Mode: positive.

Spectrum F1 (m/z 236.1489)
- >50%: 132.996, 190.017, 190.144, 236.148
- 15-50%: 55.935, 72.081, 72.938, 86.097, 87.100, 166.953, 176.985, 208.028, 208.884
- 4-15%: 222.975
Neutral losses: CH2O2 to 190.144. Low-mass fragments fit 86.097 C5H12N+, 72.081 C4H10N+. Possible markers: 86.097 (leucine or isoleucine immonium). The spectrum may be mixed. Elutes at 3.1 min. Collision energy 40.

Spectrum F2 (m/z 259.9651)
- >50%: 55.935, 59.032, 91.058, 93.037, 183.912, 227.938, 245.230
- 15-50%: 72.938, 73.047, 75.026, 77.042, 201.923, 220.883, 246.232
Reads as iron adduct ion (FeC4H12O7S+). Confidence 0.86. The spectrum may be mixed. Elutes at 3.1 min. Collision energy 40.

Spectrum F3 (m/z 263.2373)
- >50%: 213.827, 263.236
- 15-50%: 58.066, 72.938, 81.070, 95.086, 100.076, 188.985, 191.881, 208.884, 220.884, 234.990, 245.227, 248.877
Low-mass fragments fit 95.086 C7H11+, 81.070 C6H9+, 58.066 C3H8N+. The spectrum may be mixed. Elutes at 3.1 min. Collision energy 40.

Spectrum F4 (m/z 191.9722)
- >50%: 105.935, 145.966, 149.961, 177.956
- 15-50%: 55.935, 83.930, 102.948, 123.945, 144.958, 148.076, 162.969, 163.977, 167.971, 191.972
Reads as inorganic or metal-containing ion. Confidence 0.80. The spectrum may be mixed. Elutes at 3.1 min. Collision energy 40.

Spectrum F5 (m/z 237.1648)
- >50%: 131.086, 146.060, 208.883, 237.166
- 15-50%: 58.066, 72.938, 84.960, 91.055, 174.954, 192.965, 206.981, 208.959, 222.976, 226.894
Low-mass fragments fit 131.086 C10H11+, 91.055 C7H7+, 58.066 C3H8N+. Possible markers: 91.055 (benzyl or tropylium). The spectrum may be mixed. Elutes at 3.1 min. Collision energy 40.

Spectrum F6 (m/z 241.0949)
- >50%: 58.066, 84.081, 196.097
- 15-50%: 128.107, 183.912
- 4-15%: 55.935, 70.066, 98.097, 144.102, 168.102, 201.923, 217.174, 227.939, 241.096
Low-mass fragments fit 128.107 C7H14NO+, 98.097 C6H12N+, 84.081 C5H10N+, 70.066 C4H8N+, 58.066 C3H8N+. Possible markers: 84.081 (lysine or pipecolate immonium). Formula candidates: C12H14N2NaO2+, score 0.23. The spectrum may be mixed. Elutes at 3.1 min. Collision energy 40.

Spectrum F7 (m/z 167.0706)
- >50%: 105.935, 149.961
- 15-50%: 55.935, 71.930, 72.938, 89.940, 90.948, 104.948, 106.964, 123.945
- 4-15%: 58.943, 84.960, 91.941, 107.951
Tentative composition C9H11O3+. May be an in-source fragment. Much of the strong signal is not assigned to this ion. The spectrum may be mixed. Elutes at 3.1 min. Collision energy 40.

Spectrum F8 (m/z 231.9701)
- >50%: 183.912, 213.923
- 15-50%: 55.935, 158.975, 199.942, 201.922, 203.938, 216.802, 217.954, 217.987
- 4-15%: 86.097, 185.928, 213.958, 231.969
Reads as inorganic or metal-containing ion. Confidence 0.80. The spectrum may be mixed. Elutes at 3.1 min. Collision energy 40.

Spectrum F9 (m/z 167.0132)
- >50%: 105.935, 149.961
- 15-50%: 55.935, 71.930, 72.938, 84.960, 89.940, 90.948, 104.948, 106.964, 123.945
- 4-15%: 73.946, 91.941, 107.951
Reads as inorganic or metal-containing ion. Confidence 0.80. The spectrum may be mixed. Elutes at 3.1 min. Collision energy 40.

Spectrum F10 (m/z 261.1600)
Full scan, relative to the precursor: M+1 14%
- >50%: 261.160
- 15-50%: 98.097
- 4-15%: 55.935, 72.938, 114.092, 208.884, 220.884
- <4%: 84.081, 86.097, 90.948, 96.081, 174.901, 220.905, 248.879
Formula candidates: C15H21N2O2+, score 0.79. The first would be C15H20N2O2 as [M+H]+. If C15H21N2O2+: fragment formulas: 114.092 C6H12NO+, 98.097 C6H12N+, 96.081 C6H10N+, 84.081 C5H10N+. Elutes at 3.2 min. Collision energy 40.

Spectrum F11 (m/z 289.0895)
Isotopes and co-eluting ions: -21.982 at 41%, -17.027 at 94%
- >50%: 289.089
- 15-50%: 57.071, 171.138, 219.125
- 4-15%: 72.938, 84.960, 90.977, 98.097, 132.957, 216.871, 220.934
Tentative composition C10H18NaO8+. This spectrum alone may not be enough to confirm it. Elutes at 3.1 min. Collision energy 40.

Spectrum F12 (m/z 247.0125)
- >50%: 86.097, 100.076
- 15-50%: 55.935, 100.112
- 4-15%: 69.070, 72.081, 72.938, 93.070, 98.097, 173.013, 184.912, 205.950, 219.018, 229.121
No annotation. The spectrum may be mixed. Elutes at 3.1 min. Collision energy 40.

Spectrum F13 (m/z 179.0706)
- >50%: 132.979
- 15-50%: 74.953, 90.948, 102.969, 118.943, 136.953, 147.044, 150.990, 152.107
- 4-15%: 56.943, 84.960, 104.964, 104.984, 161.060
Tentative composition C10H11O3+. This spectrum alone may not be enough to confirm it. Much of the strong signal is not assigned to this ion. The spectrum may be mixed. Elutes at 3.1 min. Collision energy 40.

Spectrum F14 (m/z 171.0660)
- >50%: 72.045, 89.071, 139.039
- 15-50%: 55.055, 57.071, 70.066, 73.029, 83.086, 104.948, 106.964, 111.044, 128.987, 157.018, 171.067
Neutral losses: CH4O to 139.039, C2H4O2 to 111.044. Low-mass fragments fit 111.044 C6H7O2+, 89.071 C3H9N2O+, 83.086 C6H11+, 73.029 C3H5O2+, 57.071 C4H9+, 55.055 C4H7+. The spectrum may be mixed. Elutes at 3.2 min. Collision energy 40.

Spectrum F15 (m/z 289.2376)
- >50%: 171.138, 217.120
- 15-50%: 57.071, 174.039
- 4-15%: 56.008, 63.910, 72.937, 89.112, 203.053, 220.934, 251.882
Tentative composition C16H33O4+. A better scan would help confirm this. The spectrum may be mixed. Elutes at 3.2 min. Collision energy 40.

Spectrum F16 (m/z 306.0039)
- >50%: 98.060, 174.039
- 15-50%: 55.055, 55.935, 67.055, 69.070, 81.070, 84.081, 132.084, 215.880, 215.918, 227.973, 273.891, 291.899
Low-mass fragments fit 98.060 C5H8NO+, 84.081 C5H10N+, 81.070 C6H9+, 69.070 C5H9+, 67.055 C5H7+, 55.055 C4H7+. Possible markers: 84.081 (lysine or pipecolate immonium). The spectrum may be mixed. Elutes at 3.1 min. Collision energy 40.

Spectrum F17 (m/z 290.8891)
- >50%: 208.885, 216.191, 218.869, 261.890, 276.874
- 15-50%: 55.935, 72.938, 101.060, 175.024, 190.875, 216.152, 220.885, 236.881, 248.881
Reads as inorganic or metal-containing ion. Confidence 0.80. The spectrum may be mixed. Elutes at 3.1 min. Collision energy 40.

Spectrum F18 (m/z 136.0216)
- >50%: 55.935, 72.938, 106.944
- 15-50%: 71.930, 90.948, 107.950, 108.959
Reads as inorganic or metal-containing ion. Confidence 0.80. The spectrum may be mixed. Elutes at 3.1 min. Collision energy 40.

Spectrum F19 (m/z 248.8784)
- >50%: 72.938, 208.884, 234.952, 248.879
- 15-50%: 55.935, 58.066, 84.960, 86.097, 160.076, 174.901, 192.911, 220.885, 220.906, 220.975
Reads as inorganic or metal-containing ion. Confidence 0.80. The spectrum may be mixed. Elutes at 3.1 min. Collision energy 40.

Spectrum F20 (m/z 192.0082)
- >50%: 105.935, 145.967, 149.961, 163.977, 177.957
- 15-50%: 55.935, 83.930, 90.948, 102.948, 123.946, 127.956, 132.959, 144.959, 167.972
Reads as inorganic or metal-containing ion. Confidence 0.80. The spectrum may be mixed. Elutes at 3.1 min. Collision energy 40.

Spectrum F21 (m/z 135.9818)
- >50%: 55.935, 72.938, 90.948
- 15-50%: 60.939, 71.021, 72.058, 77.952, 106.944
Reads as inorganic or metal-containing ion. Confidence 0.80. The spectrum may be mixed. Elutes at 3.1 min. Collision energy 40.

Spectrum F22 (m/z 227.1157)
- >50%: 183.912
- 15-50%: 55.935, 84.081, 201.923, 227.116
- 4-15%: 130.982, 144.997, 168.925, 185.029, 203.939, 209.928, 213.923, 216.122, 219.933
The ion is C12H16N2NaO+. This ion alone may not settle the call. Much of the strong signal is not assigned to this ion. The spectrum may be mixed. Elutes at 3.1 min. Collision energy 40.

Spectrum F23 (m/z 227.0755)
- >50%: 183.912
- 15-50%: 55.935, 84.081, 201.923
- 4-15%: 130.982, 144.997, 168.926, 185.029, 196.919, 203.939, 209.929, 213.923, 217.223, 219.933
No confident match or formula. The spectrum may be mixed. Elutes at 3.1 min. Collision energy 40.

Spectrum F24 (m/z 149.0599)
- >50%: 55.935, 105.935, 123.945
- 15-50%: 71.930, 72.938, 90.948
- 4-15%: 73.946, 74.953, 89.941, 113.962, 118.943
Reads as inorganic or metal-containing ion. Confidence 0.80. The spectrum may be mixed. Elutes at 3.1 min. Collision energy 40.

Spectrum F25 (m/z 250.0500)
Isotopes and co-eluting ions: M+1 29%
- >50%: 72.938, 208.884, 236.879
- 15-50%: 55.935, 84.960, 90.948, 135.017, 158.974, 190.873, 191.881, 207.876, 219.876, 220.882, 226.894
Reads as inorganic or metal-containing ion. Confidence 0.80. Elutes at 3.1 min. Collision energy 40.

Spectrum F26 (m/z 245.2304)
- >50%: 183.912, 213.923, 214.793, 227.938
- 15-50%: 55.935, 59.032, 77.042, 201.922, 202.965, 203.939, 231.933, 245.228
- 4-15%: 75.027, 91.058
Unassigned. The spectrum may be mixed. Elutes at 3.1 min. Collision energy 40.

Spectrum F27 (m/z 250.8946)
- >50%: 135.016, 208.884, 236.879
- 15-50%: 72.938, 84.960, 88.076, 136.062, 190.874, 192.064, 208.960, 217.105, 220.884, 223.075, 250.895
Reads as inorganic or metal-containing ion. Confidence 0.80. The spectrum may be mixed. Elutes at 3.2 min. Collision energy 40.

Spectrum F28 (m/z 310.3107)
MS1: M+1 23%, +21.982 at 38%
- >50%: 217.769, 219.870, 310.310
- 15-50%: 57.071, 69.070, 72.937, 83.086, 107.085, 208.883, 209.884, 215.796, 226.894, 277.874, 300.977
Tentative composition C20H40NO+. A better scan would help confirm this. Much of the strong signal is not assigned to this ion. Elutes at 3.2 min. Collision energy 40.

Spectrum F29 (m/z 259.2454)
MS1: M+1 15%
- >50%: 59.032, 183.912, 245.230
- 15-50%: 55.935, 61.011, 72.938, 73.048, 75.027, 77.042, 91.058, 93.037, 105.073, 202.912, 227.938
Not annotated. Elutes at 3.1 min. Collision energy 40.

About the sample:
Sample origin: Triticum aestivum
Acquired on: Thermo Q Exactive HF-X Orbitrap
Material: grain
Method: positive polarity, C18
Extract: 80% methanol
Strain: Zhengmai 7698
Sample metadata: cultivar: ZM7698; sample source: wheat grains
Project: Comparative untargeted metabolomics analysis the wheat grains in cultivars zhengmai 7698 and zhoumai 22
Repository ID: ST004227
